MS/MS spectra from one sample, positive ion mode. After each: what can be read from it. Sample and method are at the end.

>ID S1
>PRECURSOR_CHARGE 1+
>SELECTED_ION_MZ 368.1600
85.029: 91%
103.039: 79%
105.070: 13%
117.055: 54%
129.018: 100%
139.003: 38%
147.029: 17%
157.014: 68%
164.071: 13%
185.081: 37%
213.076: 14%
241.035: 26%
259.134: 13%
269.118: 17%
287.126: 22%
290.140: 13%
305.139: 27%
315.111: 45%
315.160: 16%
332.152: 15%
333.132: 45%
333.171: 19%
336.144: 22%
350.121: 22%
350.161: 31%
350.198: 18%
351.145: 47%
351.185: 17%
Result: Low-mass fragments fit 157.014 C6H5O5+, 147.029 C5H7O5+, 129.018 C5H5O4+, 117.055 C5H9O3+, 105.070 C8H9+, 103.039 C4H7O3+, 85.029 C4H5O2+. No confident formula. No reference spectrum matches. Elutes at 295 s.

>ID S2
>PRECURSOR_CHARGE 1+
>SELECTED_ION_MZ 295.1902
81.070: 44% <C6H9+>
93.070: 44% <C7H9+>
95.049: 43% <C6H7O+>
95.086: 44% <C7H11+>
105.070: 50% <C8H9+>
107.086: 49% <C8H11+>
109.065: 48% <C7H9O+>
119.086: 58% <C9H11+>
133.101: 53% <C10H13+>
143.086: 44% <C11H11+>
145.101: 70%
151.076: 96% <C9H11O2+>
151.112: 45% <C10H15O+>
157.101: 64% <C12H13+>
159.117: 42% <C12H15+>
161.096: 55% <C11H13O+>
171.117: 42%
175.112: 45% <C12H15O+>
179.070: 100% <C10H11O3+>
185.096: 41%
189.127: 46% <C13H17O+>
203.107: 63%
217.087: 49%
217.122: 72% <C14H17O2+ (C3H10O2 lost)>
231.101: 53%
235.132: 47%
259.170: 46% <C17H23O2+ (2 H2O lost)>
277.145: 89%
Result: C17H27O4+; most likely C17H26O4 as [M+H]+. No structure assigned. Confidence 0.83. Elutes at 314 s.

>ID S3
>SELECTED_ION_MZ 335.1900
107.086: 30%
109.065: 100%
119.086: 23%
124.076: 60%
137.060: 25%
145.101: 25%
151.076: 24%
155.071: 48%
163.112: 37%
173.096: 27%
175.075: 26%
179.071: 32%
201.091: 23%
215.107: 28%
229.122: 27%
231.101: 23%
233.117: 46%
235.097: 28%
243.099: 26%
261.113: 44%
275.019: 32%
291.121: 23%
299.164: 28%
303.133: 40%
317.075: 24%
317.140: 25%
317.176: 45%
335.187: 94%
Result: Low-mass fragments fit 163.112 C11H15O+, 124.076 C7H10NO+, 119.086 C9H11+, 109.065 C7H9O+, 107.086 C8H11+. No confident formula. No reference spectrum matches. Elutes at 316 s.

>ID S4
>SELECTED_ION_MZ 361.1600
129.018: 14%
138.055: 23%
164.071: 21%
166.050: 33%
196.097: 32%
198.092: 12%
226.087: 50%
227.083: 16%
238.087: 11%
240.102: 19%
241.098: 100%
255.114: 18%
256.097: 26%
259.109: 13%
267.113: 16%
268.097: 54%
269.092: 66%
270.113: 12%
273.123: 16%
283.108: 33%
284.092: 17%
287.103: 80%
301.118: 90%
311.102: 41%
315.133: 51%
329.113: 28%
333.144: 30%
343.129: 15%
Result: Low-mass fragments fit 138.055 C7H8NO2+, 129.018 C5H5O4+. No confident formula. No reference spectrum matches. Elutes at 312 s.

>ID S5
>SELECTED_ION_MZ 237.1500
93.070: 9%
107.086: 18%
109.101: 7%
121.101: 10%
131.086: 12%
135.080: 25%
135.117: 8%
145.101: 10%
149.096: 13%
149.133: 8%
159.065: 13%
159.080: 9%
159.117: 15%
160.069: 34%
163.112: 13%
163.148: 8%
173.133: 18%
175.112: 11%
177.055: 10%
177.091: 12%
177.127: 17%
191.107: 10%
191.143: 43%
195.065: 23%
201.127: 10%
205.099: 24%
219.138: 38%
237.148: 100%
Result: Low-mass fragments fit 173.133 C13H17+, 163.148 C12H19+, 163.112 C11H15O+, 159.117 C12H15+, 149.133 C11H17+, 149.096 C10H13O+, 135.117 C10H15+, 135.080 C9H11O+, 121.101 C9H13+, 109.101 C8H13+, 107.086 C8H11+, 93.070 C7H9+. No confident formula. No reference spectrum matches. Elutes at 298 s.

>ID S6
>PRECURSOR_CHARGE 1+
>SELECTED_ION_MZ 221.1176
91.054: 10% <C7H7+>
95.049: 13% <C6H7O+>
105.070: 15% <C8H9+>
119.086: 16% <C9H11+>
123.044: 9% <C7H7O2+ (C6H10O lost)>
133.029: 9% <C8H5O2+ (C5H12O lost)>
133.065: 13% <C9H9O+ (C4H8O2 lost)>
133.101: 14% <C10H13+ (C3H4O3 lost)>
137.024: 8% <C7H5O3+ (C6H12 lost)>
139.087: 16%
143.086: 9% <C11H11+ (C2H6O3 lost)>
147.081: 48% <C10H11O+ (C3H6O2 lost)>
147.117: 9% <C11H15+ (C2H2O3 lost)>
151.039: 52% <C8H7O3+ (C5H10 lost)>
161.024: 9%
161.060: 20% <C10H9O2+ (C3H8O lost)>
161.096: 40% <C11H13O+ (C2H4O2 lost)>
165.055: 13% <C9H9O3+ (C4H8 lost)>
175.076: 11% <C11H11O2+ (C2H6O lost)>
175.111: 12% <C12H15O+ (CH2O2 lost)>
179.034: 100%
189.018: 8%
189.055: 10%
189.091: 29% <C12H13O2+ (CH4O lost)>
193.050: 68%
193.086: 18% <C11H13O3+ (C2H4 lost)>
203.106: 12% <C13H15O2+ (H2O lost)>
221.114: 31%
Result: The ion is C13H17O3+. Confidence 0.96. Elutes at 289 s.

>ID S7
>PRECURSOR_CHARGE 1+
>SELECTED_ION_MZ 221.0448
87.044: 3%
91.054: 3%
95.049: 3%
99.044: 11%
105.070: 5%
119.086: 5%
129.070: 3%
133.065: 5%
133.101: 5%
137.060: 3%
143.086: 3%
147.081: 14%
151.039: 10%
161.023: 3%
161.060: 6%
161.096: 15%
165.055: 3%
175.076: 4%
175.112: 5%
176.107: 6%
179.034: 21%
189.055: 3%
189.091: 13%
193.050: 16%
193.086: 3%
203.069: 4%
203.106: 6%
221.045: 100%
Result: The ion is C11H9O5+. Elutes at 291 s.

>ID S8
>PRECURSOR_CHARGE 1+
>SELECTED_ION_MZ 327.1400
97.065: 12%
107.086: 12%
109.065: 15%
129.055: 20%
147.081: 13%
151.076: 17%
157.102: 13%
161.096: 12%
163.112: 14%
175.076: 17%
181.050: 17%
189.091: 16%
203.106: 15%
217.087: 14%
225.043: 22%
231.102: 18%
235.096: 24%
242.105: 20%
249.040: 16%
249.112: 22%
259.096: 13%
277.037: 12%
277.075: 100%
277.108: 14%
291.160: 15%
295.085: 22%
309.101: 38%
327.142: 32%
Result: Low-mass fragments fit 163.112 C11H15O+, 157.102 C12H13+, 151.076 C9H11O2+, 129.055 C6H9O3+, 109.065 C7H9O+, 107.086 C8H11+, 97.065 C6H9O+. No confident formula. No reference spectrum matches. Elutes at 290 s.

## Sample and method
Source given for the study: environmental samples
Acquired on: Q Exactive
Setting: coral reef, Moorea
Extract: solid-phase extraction (PPL)
Material: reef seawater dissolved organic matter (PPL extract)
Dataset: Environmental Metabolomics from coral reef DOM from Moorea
